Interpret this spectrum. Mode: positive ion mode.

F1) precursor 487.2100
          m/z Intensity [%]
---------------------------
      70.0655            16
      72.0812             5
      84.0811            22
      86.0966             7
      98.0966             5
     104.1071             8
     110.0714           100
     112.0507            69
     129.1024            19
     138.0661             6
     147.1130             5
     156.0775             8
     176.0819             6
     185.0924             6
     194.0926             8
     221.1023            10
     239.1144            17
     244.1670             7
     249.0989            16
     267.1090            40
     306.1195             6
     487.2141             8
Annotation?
Small ions: 138.0661 C6H8N3O+, 129.1024 C6H13N2O+, 112.0507 C4H6N3O+, 110.0714 C5H8N3+, 104.1071 C5H14NO+, 98.0966 C6H12N+, 86.0966 C5H12N+, 84.0811 C5H10N+, 72.0812 C4H10N+, 70.0655 C4H8N+. Often a marker: 110.0714 (histidine immonium), 84.0811 (lysine or pipecolate immonium), 70.0655 (proline immonium); isomers are possible. No confident formula. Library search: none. Elutes at 0.3 min.

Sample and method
Organism or sample type: Mus musculus
Mass spectrometer: Q Exactive
Study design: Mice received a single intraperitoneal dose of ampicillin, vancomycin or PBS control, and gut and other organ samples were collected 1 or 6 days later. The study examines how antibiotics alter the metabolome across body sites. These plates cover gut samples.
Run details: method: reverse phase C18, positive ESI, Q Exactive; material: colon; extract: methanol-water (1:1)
Study: ABX 3D Mouse Plates 1-16
Keywords: 3DMouse
